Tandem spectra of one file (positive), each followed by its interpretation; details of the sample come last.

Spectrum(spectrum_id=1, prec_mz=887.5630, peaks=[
    (341.3091,11),
    (343.2456,2),
    (565.3350,4),
    (583.3188,3),
    (603.2980,3),
    (603.5186,4),
    (627.5330,100,"C41H71O4+"),
    (827.5173,2),
    (870.3676,4),
    (887.5702,24,"C47H84O13P+ (precursor)")
])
A weak lead: PI 38:4, C47H83O13P, [M+H]+. (p = 0.63). Eluted at 5.9 min.

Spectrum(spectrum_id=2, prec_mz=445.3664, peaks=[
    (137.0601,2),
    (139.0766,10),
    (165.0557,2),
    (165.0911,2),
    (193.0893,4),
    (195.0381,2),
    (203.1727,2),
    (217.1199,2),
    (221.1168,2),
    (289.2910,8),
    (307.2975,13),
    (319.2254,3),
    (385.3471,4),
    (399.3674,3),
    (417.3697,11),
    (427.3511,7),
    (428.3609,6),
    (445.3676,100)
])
Ion formula C29H49O3+; adduct and structure open. A better scan would help confirm this. Eluted at 5.7 min.

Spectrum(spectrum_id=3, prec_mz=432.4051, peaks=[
    (57.0728,2),
    (95.0857,2),
    (109.1021,2),
    (196.0390,3),
    (237.0847,2),
    (238.0891,4),
    (305.3241,3),
    (323.3322,15,"C22H43O+ (C3H11NO3 lost)"),
    (341.3400,5),
    (397.3679,100,"C25H49O3+ (H2O + NH3 lost)"),
    (415.3781,52,"C25H51O4+ (NH3 lost)")
])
A weak lead: MG 22:0, C25H50O4, [M+NH4]+. (p = 0.66). Eluted at 5.7 min.

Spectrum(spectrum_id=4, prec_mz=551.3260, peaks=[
    (195.0357,3),
    (327.0777,25,"C18H16O4P+"),
    (383.1391,38),
    (385.0900,2),
    (439.2029,92,"C26H32O4P+ (C8H16 lost)"),
    (495.2611,54),
    (551.3281,100,"C34H48O4P+ (precursor)")
])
[M+H]+ of C34H47O4P; best candidate, uncertain: bis(2,4-ditert-butylphenyl) phenyl phosphate, CC(C)(C)c1ccc(OP(=O)(Oc2ccccc2)Oc2ccc(C(C)(C)C)cc2C(C)(C)C)c(C(C)(C)C)c1. Class: Organic phosphoric acids and derivatives. (p = 0.55). Eluted at 5.8 min.
Structure candidates for C34H47O4P [M+H]+, most likely first: bis(2,4-ditert-butylphenyl) phenyl phosphate, CC(C)(C)c1ccc(OP(=O)(Oc2ccccc2)Oc2ccc(C(C)(C)C)cc2C(C)(C)C)c(C(C)(C)C)c1 (0.55); something else (0.45)

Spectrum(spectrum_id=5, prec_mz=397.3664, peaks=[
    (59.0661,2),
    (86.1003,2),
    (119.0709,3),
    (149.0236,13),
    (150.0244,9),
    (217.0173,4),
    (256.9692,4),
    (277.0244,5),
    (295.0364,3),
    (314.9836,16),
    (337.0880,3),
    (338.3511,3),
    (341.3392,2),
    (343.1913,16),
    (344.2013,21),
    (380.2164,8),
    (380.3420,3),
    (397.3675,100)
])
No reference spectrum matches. No confident formula. Precursor loses NH3 to 380.3420. Low-mass fragments fit 119.0709 C5H11O3+. Eluted at 5.7 min.

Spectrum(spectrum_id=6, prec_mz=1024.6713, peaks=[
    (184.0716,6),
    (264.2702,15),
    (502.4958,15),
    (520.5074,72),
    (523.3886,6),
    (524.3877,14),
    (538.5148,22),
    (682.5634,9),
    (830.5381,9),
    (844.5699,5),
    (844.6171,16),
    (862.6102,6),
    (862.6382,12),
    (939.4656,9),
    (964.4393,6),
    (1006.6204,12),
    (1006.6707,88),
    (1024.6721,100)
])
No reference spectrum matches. No confident formula. Precursor loses H2O to 1006.6707, C6H12O6 to 844.6171. Eluted at 5.8 min.

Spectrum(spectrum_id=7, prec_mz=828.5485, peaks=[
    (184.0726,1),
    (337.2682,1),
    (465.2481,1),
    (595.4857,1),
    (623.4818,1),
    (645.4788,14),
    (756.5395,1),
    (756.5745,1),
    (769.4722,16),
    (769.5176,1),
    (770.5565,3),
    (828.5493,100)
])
Ion formula C46H80NNaO8P+; adduct and structure open. Eluted at 5.9 min.

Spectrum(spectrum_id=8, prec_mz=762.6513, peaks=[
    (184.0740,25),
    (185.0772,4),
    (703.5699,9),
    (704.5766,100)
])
Ion formula probably C43H90N2O6P+. What was isolated is the M+1 isotope of that ion. Eluted at 6.0 min.

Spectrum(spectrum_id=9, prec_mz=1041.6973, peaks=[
    (264.2722,7),
    (502.4926,4),
    (520.5085,49),
    (538.5252,9),
    (682.5545,3),
    (700.5733,3),
    (844.6104,3),
    (844.6461,4),
    (862.6324,7,"C46H88NO13+ (C6H13NO5 lost)"),
    (1006.6672,68,"C52H96NO17+ (H2O + NH3 lost)"),
    (1024.6749,100,"C52H98NO18+ (NH3 lost)"),
    (1041.6990,10,"C52H101N2O18+ (precursor)")
])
Likely formula C52H97NO18 ([M+NH4]+, ion C52H101N2O18+). Class: Sphingolipids. (p = 0.98). Eluted at 5.8 min.
Structure candidates for C52H97NO18 [M+NH4]+, most likely first: CCCCCCCCCCCCCC=CC(O)C(COC1OC(CO)C(OC2OC(CO)C(OC3OC(CO)C(O)C(O)C3O)C(O)C2O)C(O)C1O)NC(=O)CCCCCCCCCCCCCCC (0.30); iGb3Cer d18:0/16:1, CCCCCCCCCC=CCCCCC(=O)NC(COC1OC(CO)C(OC2OC(CO)C(O)C(OC3OC(CO)C(O)C(O)C3O)C2O)C(O)C1O)C(O)CCCCCCCCCCCCCCC (0.09); CCCCCCCCCCCCCC=CC(O)C(COC1OC(COC2OC(COC3OC(CO)C(O)C(O)C3O)C(O)C(O)C2O)C(O)C(O)C1O)NC(=O)CCCCCCCCCCCCCCC (0.06); CCCCCCCCCCC=CCCCCCCCCCCCC(=O)NC(COC1OC(CO)C(OC2OC(CO)C(OC3OC(CO)C(O)C(O)C3O)C(O)C2O)C(O)C1O)C(O)CCCCCCC (0.03); something else (0.52)

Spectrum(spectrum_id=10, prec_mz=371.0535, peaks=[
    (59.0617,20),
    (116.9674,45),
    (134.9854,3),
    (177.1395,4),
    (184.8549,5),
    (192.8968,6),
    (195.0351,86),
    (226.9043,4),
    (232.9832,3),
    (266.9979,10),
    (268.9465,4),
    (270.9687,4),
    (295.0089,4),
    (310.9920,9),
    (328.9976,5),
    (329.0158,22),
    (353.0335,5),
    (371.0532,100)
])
Likely metal adduct ion. A better scan would help confirm this. (p = 0.76). Eluted at 5.2 min.

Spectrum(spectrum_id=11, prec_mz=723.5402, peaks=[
    (540.4747,25),
    (664.4653,35,"C36H68NNaO6P+ (C3H9N lost)"),
    (723.5398,100,"C39H77N2NaO6P+ (precursor)")
])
A weak lead: SM 34:2;O2, C39H77N2O6P, [M+Na]+. (p = 0.55). Eluted at 5.4 min.

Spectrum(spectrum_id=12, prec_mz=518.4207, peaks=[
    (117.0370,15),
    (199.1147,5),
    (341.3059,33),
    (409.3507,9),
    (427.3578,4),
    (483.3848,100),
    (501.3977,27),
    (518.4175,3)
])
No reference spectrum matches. Candidate ion formulas, none certain: C32H56NO4+, score 0.80. Top candidate: [M+NH4]+ of C32H52O4. Assuming C32H56NO4+: fragments: 501.3977 C32H53O4+, 483.3848 C32H51O3+, 427.3578 C29H47O2+, 341.3059 C21H41O3+. Precursor loses NH3 to 501.3977, H2O + NH3 to 483.3848. Eluted at 5.8 min.

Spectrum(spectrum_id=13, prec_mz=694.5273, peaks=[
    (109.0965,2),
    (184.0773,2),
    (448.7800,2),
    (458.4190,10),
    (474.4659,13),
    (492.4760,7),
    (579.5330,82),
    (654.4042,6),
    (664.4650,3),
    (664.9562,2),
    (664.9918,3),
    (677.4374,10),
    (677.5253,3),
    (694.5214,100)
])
Likely inorganic or metal-containing ion. (p = 0.80). Eluted at 5.2 min.

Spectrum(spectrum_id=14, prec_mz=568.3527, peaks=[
    (327.0786,8,"C18H16O4P+"),
    (383.1411,18,"C22H24O4P+ (C12H27N lost)"),
    (439.2042,51,"C26H32O4P+ (C8H19N lost)"),
    (495.2649,38,"C30H40O4P+ (C4H11N lost)"),
    (551.3253,100),
    (568.3543,9,"C34H51NO4P+ (precursor)")
])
Likely formula C34H47O4P ([M+NH4]+, ion C34H51NO4P+). (p = 0.90). Eluted at 5.8 min.
Structure candidates for C34H47O4P [M+NH4]+, most likely first: bis(2,4-ditert-butylphenyl) phenyl phosphate, CC(C)(C)c1ccc(OP(=O)(Oc2ccccc2)Oc2ccc(C(C)(C)C)cc2C(C)(C)C)c(C(C)(C)C)c1 (0.22); CC(C)(C)c1ccc(OP(=O)(Oc2ccc(C(C)(C)C)cc2)Oc2ccc(C(C)(C)C)cc2C(C)(C)C)cc1 (in silico) (0.12); something else (0.66)

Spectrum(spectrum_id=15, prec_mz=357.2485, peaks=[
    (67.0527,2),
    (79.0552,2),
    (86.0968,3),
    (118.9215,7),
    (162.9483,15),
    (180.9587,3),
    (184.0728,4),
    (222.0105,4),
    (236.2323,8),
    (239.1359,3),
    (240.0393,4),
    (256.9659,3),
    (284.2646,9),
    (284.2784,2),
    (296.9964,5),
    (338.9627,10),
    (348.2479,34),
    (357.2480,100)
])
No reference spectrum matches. No confident formula. Low-mass fragments fit 86.0968 C5H12N+, 79.0552 C6H7+. Eluted at 5.2 min.

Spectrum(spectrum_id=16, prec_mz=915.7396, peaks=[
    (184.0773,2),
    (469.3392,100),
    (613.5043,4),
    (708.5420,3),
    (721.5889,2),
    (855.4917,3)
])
Ion formula C58H100NaO6+; adduct and structure open. This ion alone may not settle the call. Much of the strong signal is not assigned to this ion. Eluted at 5.6 min.

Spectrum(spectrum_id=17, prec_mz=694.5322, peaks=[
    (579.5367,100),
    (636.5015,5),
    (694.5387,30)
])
Ion formula probably C37H77NO8P+. A better scan would help confirm this. Eluted at 5.8 min.

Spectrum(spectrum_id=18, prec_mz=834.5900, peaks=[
    (184.0748,3),
    (236.2362,16),
    (264.2687,13,"C18H34N+"),
    (462.4690,3),
    (474.4656,11,"C32H60NO+"),
    (476.4763,2),
    (492.4761,96,"C32H62NO2+"),
    (510.4883,17,"C32H64NO3+"),
    (774.5074,11),
    (776.4884,2),
    (816.5799,100),
    (834.5921,100,"C44H84NO13+ (precursor)")
])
Ion formula C44H84NO13+; adduct and structure open. Class: Sphingolipids. (p = 0.99). Eluted at 5.3 min.

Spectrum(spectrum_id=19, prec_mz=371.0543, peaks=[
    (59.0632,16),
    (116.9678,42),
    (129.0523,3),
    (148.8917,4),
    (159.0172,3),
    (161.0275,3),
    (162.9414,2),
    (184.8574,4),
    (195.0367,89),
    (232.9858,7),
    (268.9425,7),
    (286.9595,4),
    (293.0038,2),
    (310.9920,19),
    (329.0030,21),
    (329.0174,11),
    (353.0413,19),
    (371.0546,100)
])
Likely metal adduct ion. (p = 0.78). Eluted at 5.6 min.

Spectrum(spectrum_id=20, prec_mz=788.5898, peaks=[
    (184.0741,17,"C5H15NO4P+"),
    (730.5374,100,"C40H77NO8P+ (C2H6N2 lost)"),
    (788.5989,25,"C42H83N3O8P+ (precursor)")
])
Ion formula probably C42H83N3O8P+. (p = 0.58). Eluted at 5.8 min.
Structure candidates for C42H82N3O8P [M+H]+, most likely first: CCCCCCCCCCCCCCCC(=O)OCC(COP(=O)([O-])OCC[N+](C)(C)C)OC(=O)CCCCCCCCCCCCC1(CCCC)N=N1 (0.14); CCCCCCCCCCCCCCCCCC(=O)OCC(COP(=O)([O-])OCC[N+](C)(C)C)OC(=O)CCCCCCCCCCC1(CCCC)N=N1 (0.05); CCCCCCCCCCCCCCCCCC(=O)OCC(COP(=O)([O-])OCC[N+](C)(C)C)OC(=O)CCCCC1(CCCCCCCCCC)N=N1 (0.03); something else (0.78)

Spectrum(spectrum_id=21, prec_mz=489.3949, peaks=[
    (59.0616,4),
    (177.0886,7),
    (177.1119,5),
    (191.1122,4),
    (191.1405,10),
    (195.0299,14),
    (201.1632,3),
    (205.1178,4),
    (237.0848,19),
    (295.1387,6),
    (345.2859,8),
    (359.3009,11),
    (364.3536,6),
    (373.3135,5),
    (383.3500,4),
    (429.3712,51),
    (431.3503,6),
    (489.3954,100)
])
Ion formula probably C31H53O4+. A better scan would help confirm this. Eluted at 5.8 min.

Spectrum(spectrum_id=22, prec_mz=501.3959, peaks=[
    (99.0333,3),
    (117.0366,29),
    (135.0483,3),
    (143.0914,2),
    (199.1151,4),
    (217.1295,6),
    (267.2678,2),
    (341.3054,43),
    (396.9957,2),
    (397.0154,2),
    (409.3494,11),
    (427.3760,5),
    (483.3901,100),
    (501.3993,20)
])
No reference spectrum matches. Candidate ion formulas, none certain: C29H57O4S+, score 0.44. Precursor loses H2O to 483.3901. Eluted at 5.8 min.

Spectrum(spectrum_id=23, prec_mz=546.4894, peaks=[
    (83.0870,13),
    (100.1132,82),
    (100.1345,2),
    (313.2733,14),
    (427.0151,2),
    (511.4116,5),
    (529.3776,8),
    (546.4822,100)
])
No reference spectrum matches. Candidate ion formulas, none certain: C35H64NO3+, score 0.30. Low-mass fragments fit 100.1132 C6H14N+. Eluted at 5.6 min.

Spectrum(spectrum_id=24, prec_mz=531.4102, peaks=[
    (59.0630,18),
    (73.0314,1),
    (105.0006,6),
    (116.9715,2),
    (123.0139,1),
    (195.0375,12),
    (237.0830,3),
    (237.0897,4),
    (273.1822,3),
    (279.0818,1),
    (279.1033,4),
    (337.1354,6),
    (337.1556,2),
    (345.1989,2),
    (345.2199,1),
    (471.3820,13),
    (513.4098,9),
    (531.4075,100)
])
Ion formula probably C30H59O5S+. A better scan would help confirm this. Eluted at 5.8 min.

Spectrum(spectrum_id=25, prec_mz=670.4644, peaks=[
    (119.0865,23,"C9H11+"),
    (385.2954,3),
    (519.3683,5,"C31H51O6+ (C9H13NO lost)"),
    (533.3471,2),
    (653.4411,100,"C40H61O7+ (NH3 lost)"),
    (670.4668,38,"C40H64NO7+ (precursor)")
])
Likely formula C40H60O7 ([M+NH4]+, ion C40H64NO7+). (p = 0.79). Eluted at 5.4 min.
Structure candidates for C40H60O7 [M+NH4]+, most likely first: CCCCCCCCCCCCCCCCCC(=O)OCC(O)C1OC(c2ccc(C)cc2)OC2COC(c3ccc(C)cc3)OC21 (0.30); CCCCCCCCCCCCCCCCCC(=O)OCC(O)C1OC(c2ccc(C)c(C)c2)OC2COC(c3ccccc3)OC21 (in silico) (0.03); CCCCCCCCCCCCCCCC(=O)OCC(O)C1OC(c2ccc(CC)cc2)OC2COC(c3ccc(CC)cc3)OC21 (in silico) (0.03); something else (0.64)

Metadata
Sample origin: Homo sapiens
Clinical group: bipolar disorder (type I)
Material: fasted plasma
Method: positive mode QTOF
Project: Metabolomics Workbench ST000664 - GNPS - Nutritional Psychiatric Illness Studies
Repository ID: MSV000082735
